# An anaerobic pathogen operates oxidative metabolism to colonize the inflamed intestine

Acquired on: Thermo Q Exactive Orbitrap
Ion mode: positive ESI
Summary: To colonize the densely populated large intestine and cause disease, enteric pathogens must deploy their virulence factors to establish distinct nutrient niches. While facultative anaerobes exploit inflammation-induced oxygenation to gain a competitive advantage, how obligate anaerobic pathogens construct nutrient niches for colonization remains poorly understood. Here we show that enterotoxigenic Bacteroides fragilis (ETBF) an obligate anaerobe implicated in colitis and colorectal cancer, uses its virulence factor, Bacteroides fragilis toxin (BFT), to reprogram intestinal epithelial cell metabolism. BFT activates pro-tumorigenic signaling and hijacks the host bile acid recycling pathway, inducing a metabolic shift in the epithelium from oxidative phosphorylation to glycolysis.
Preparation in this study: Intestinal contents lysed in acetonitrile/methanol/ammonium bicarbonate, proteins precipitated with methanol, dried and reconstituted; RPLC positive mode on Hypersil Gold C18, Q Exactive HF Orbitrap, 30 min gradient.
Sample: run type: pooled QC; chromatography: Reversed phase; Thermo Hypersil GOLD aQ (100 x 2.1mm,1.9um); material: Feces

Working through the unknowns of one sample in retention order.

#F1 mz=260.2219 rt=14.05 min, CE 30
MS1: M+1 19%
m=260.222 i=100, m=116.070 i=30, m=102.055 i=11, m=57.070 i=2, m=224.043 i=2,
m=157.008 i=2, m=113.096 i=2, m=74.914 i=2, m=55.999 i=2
Ion C14H30NO3+, likely [M+H]+ of C14H29NO3; structure open. (p = 0.87).
Peaks:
57.070 C4H9+
102.055 C4H8NO2+
113.096 C7H13O+
116.070 C5H10NO2+
260.222 C14H30NO3+ precursor

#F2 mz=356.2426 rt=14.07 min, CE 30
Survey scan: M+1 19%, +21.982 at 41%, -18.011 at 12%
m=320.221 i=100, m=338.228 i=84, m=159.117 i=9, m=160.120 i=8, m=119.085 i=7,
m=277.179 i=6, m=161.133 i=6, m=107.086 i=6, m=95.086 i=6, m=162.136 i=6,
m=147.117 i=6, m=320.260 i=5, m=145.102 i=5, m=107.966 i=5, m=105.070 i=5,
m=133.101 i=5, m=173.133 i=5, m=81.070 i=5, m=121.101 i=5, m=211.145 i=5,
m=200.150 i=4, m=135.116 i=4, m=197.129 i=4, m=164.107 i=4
Ion formula probably C19H34NO5+. (p = 0.63).
Peaks:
81.070 C6H9+
95.086 C7H11+
105.070 C8H9+
107.086 C8H11+
119.085 C9H11+
121.101 C9H13+
133.101 C10H13+
135.116 C10H15+
145.102 C11H13+
147.117 C11H15+
159.117 C12H15+
161.133 C12H17+
164.107 C10H14NO+
173.133 C13H17+
277.179 C17H25O3+
320.221 C19H30NO3+

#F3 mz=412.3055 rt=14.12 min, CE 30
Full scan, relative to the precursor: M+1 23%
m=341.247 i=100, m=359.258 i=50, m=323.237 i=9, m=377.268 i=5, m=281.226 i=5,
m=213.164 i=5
Tentatively Norcholic acid, CC(CC(=O)O)C1CCC2C3C(O)CC4CC(O)CCC4(C)C3CC(O)C12C (C23H38O5, [M+NH4]+). Class: Steroids and steroid derivatives. (p = 0.53).
Possible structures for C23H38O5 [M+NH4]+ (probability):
Norcholic acid, CC(CC(=O)O)C1CCC2C3C(O)CC4CC(O)CCC4(C)C3CC(O)C12C, p=0.53
CC(CCC(=O)O)C1CCC2C1C(O)CC1C2C(O)CC2CC(O)CCC21C, p=0.08
CC(CCC(=O)O)C1CCC2C3C(O)CC4CC(O)CCC4C3CC(O)C12C, p=0.05
Noravicholic acid, CC(CC(=O)O)C1C(O)CC2C3C(O)CC4CC(O)CCC4(C)C3CCC21C, p=0.04
CC(CCC(=O)O)C1C(O)CC2C1CCC1C2C(O)CC2CC(O)CCC21C, p=0.04
not listed, p=0.26
Peaks:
213.164 C16H21+
281.226 C21H29+
323.237 C23H31O+
341.247 C23H33O2+
359.258 C23H35O3+
377.268 C23H37O4+

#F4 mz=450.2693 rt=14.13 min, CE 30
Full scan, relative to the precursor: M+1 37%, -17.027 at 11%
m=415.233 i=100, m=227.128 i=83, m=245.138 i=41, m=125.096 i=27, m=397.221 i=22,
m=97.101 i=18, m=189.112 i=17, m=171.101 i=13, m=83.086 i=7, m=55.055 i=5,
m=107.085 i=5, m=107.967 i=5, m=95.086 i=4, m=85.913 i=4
Ion formula probably C21H40NO9+.
Peaks:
55.055 C4H7+
83.086 C6H11+
95.086 C7H11+
97.101 C7H13+
107.085 C8H11+
125.096 C8H13O+
171.101 C9H15O3+
189.112 C9H17O4+
227.128 C12H19O4+
245.138 C12H21O5+
397.221 C21H33O7+
415.233 C21H35O8+

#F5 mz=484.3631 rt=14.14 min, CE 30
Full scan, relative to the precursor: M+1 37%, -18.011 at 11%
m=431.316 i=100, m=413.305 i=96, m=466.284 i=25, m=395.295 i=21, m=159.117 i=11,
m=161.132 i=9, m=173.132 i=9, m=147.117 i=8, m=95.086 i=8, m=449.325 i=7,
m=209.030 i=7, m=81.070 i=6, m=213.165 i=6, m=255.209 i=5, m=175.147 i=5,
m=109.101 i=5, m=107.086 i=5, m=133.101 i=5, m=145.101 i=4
Likely CC(CCCC(CO)C(=O)O)C1CCC2C3C(O)CC4CC(O)CCC4(C)C3CC(O)C12C or a close isomer (C27H46O6, [M+NH4]+). A better scan would help confirm this. (p = 0.89).
Possible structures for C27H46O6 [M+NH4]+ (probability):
CC(CCC(O)C(C)C(=O)O)C1CCC2C3C(O)CC4CC(O)CCC4(C)C3CC(O)C12C, p=0.22
CC(CCCC(CO)C(=O)O)C1CCC2C3C(O)CC4CC(O)CCC4(C)C3CC(O)C12C, p=0.12
CC(CC(O)CC(C)C1CCC2C3C(O)CC4CC(O)CCC4(C)C3CC(O)C12C)C(=O)O, p=0.03
CC(CCCC(C)C1CCC2C3C(O)CC4CC(O)C(O)CC4(C)C3CC(O)C12C)C(=O)O, p=0.03
not listed, p=0.60
Peaks:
81.070 C6H9+
95.086 C7H11+
107.086 C8H11+
109.101 C8H13+
133.101 C10H13+
145.101 C11H13+
147.117 C11H15+
159.117 C12H15+
161.132 C12H17+
173.132 C13H17+
175.147 C13H19+
213.165 C16H21+
395.295 C27H39O2+
413.305 C27H41O3+
431.316 C27H43O4+

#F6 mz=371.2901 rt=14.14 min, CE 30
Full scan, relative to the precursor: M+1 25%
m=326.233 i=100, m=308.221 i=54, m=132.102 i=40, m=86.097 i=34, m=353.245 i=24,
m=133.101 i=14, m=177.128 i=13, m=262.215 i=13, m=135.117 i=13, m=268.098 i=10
Neutral losses: C2H7N to 326.233. Small ions: 135.117 C10H15+, 133.101 C10H13+, 132.102 C6H14NO2+, 86.097 C5H12N+. Commonly read as 86.097 (leucine or isoleucine immonium), though other structures fit.

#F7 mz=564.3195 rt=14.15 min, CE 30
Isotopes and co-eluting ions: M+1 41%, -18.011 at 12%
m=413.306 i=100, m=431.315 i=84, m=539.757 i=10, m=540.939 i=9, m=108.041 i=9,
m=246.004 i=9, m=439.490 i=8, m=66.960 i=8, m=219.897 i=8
Ion formula C27H50NO9S+; adduct and structure open. A better scan would help confirm this.

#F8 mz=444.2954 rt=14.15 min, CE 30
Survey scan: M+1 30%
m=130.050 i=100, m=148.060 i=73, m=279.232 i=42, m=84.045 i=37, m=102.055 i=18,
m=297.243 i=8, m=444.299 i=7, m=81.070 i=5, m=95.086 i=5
[M+H]+ of C23H41NO7; a weak lead is 2-(17-carboxyheptadecanoylamino)pentanedioic acid, O=C(O)CCCCCCCCCCCCCCCCC(=O)NC(CCC(=O)O)C(=O)O or something close to it. (p = 0.52).
Possible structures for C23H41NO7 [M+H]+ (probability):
2-(17-carboxyheptadecanoylamino)pentanedioic acid, O=C(O)CCCCCCCCCCCCCCCCC(=O)NC(CCC(=O)O)C(=O)O, p=0.17
O=C(O)CCC(NC(=O)CCCCCCCC1OC1CCCCCCCCO)C(=O)O (in silico), p=0.05
CCCCCCC(O)CC1OC1CCCCCCCC(=O)NC(CCC(=O)O)C(=O)O (in silico), p=0.04
not listed, p=0.74
Peaks:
81.070 C6H9+
84.045 C4H6NO+
95.086 C7H11+
102.055 C4H8NO2+
130.050 C5H8NO3+
148.060 C5H10NO4+
279.232 C18H31O2+
297.243 C18H33O3+
444.299 C23H42NO7+ precursor

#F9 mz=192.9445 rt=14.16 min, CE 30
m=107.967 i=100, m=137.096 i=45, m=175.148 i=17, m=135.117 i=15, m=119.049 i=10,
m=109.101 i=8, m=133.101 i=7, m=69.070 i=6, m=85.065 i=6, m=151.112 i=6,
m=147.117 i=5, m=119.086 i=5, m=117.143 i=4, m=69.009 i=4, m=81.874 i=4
No annotation. The spectrum may be mixed.

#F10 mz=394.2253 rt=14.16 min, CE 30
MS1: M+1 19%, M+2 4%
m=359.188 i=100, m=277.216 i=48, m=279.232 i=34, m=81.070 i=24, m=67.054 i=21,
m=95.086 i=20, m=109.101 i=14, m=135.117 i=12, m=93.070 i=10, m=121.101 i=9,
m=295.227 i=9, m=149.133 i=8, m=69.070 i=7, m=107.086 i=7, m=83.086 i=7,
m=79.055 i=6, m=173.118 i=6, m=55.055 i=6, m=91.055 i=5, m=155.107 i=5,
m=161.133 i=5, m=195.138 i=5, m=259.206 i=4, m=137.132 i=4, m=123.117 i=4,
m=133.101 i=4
Ion C18H36NO6S+, likely [M+NH4]+ of C18H32O6S; structure open. (p = 0.89).
Peaks:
55.055 C4H7+
67.054 C5H7+
69.070 C5H9+
79.055 C6H7+
81.070 C6H9+
83.086 C6H11+
91.055 C7H7+
93.070 C7H9+
95.086 C7H11+
107.086 C8H11+
109.101 C8H13+
121.101 C9H13+
123.117 C9H15+
133.101 C10H13+
135.117 C10H15+
137.132 C10H17+
149.133 C11H17+
155.107 C9H15O2+
161.133 C12H17+
173.118 C9H17O3+
195.138 C12H19O2+
295.227 C18H31O3+
359.188 C18H31O5S+

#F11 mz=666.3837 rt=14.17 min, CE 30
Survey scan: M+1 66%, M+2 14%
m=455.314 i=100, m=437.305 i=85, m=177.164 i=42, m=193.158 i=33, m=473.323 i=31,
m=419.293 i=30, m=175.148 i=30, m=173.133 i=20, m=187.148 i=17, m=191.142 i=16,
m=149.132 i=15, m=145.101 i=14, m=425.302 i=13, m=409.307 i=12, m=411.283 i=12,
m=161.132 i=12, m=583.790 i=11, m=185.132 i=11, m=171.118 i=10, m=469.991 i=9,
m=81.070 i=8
Ion C35H56NO11+, likely [M+NH4]+ of C35H52O11; structure open. (p = 0.97).
Peaks:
81.070 C6H9+
145.101 C11H13+
149.132 C11H17+
161.132 C12H17+
171.118 C13H15+
173.133 C13H17+
175.148 C13H19+
177.164 C13H21+
185.132 C14H17+
187.148 C14H19+
193.158 C13H21O+
437.305 C29H41O3+

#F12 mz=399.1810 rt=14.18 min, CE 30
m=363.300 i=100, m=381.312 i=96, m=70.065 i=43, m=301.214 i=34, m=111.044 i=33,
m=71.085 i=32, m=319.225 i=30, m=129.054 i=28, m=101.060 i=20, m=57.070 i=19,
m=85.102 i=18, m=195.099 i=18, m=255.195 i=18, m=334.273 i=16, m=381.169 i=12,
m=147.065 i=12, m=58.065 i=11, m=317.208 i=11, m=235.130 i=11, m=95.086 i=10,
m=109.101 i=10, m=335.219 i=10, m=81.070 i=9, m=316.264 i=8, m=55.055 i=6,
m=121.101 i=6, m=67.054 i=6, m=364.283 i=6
Small ions: 147.065 C6H11O4+, 129.054 C6H9O3+, 121.101 C9H13+, 111.044 C6H7O2+, 109.101 C8H13+, 101.060 C5H9O2+, 95.086 C7H11+, 85.102 C6H13+, 81.070 C6H9+, 71.085 C5H11+, 70.065 C4H8N+, 67.054 C5H7+, 58.065 C3H8N+, 57.070 C4H9+, 55.055 C4H7+. Commonly read as 70.065 (proline immonium), though other structures fit. The spectrum may be mixed.

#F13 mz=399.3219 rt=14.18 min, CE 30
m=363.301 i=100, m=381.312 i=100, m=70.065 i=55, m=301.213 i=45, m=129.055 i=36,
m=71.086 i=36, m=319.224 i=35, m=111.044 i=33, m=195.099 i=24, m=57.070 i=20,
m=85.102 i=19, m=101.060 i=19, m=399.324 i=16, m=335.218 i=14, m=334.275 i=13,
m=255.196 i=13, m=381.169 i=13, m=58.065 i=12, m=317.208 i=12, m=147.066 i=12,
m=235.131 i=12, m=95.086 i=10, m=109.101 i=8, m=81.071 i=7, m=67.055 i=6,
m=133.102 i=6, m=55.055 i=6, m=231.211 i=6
Ion C22H43N2O4+, likely [M+H]+ of C22H42N2O4; structure open. (p = 0.75) The spectrum may be mixed.
Peaks:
55.055 C4H7+
57.070 C4H9+
58.065 C3H8N+
67.055 C5H7+
70.065 C4H8N+
71.086 C5H11+
81.071 C6H9+
85.102 C6H13+
95.086 C7H11+
101.060 C5H9O2+
109.101 C8H13+
111.044 C6H7O2+
129.055 C6H9O3+
133.102 C10H13+
147.066 C6H11O4+
255.196 C15H27O3+
301.213 C15H29N2O4+
334.275 C21H36NO2+
363.301 C22H39N2O2+
381.312 C22H41N2O3+
399.324 C22H43N2O4+ precursor

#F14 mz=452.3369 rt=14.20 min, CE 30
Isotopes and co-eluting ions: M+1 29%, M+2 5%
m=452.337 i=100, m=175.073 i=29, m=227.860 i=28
Ion formula C26H46NO5+; adduct and structure open. A better scan would help confirm this.

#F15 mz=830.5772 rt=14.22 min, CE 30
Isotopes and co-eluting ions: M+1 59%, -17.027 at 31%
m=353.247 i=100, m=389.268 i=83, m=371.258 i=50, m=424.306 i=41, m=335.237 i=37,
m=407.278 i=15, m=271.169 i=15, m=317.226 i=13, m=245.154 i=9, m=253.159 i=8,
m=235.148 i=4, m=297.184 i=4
Likely 3-alpha-7-beta-12-keto, CC(CCC(=O)O)C1CCC2C3C(O)CC4CC(O)CCC4(C)C3CC(=O)C12C or a close isomer (C24H38O5, [2M+NH4]+). Another ion of the same compound would help confirm this. (p = 0.76).
Peaks:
235.148 C18H19+
245.154 C16H21O2+
253.159 C18H21O+
271.169 C18H23O2+
317.226 C24H29+
335.237 C24H31O+
353.247 C24H33O2+
371.258 C24H35O3+
389.268 C24H37O4+
407.278 C24H39O5+
424.306 C24H42NO5+

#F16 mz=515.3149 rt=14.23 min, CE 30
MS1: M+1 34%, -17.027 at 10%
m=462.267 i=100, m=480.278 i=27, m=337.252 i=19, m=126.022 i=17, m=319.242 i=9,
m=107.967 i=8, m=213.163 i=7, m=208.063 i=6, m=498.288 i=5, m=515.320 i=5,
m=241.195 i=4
Ion formula probably C26H47N2O6S+. Class: Steroids and steroid derivatives. (p = 0.79).
Peaks:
126.022 C2H8NO3S+
208.063 C7H14NO4S+
213.163 C16H21+
241.195 C18H25+
462.267 C26H40NO4S+
480.278 C26H42NO5S+
498.288 C26H44NO6S+
515.320 C26H47N2O6S+ precursor

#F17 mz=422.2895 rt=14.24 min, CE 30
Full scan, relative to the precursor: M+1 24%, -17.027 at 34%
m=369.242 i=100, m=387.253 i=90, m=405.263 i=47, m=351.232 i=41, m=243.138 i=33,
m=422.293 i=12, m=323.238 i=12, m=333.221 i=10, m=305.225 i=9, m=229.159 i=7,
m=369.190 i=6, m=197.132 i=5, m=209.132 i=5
[M+NH4]+ of C24H36O5; a weak lead is 3a-7,12-diketo-cholanic-acid, CC(CCC(=O)O)C1CCC2C3C(=O)CC4CC(O)CCC4(C)C3CC(=O)C12C or something close to it. (p = 0.69).
Possible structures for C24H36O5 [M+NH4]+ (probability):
3a-7,12-diketo-cholanic-acid, CC(CCC(=O)O)C1CCC2C3C(=O)CC4CC(O)CCC4(C)C3CC(=O)C12C, p=0.46
not listed, p=0.54
Peaks:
197.132 C15H17+
209.132 C16H17+
229.159 C16H21O+
323.238 C23H31O+
333.221 C24H29O+
351.232 C24H31O2+
369.242 C24H33O3+
387.253 C24H35O4+
405.263 C24H37O5+
422.293 C24H40NO5+ precursor

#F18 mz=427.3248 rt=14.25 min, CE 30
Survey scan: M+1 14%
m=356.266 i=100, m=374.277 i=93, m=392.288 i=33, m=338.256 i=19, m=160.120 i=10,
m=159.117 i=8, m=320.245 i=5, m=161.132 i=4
Ion formula C24H44NO5+; adduct and structure open. The selected precursor is its M+1 isotope peak.

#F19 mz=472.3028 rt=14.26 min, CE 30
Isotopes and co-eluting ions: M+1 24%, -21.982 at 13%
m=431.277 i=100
Candidate ion formulas, none certain: C26H43NNaO5+ (65% of fragment height).
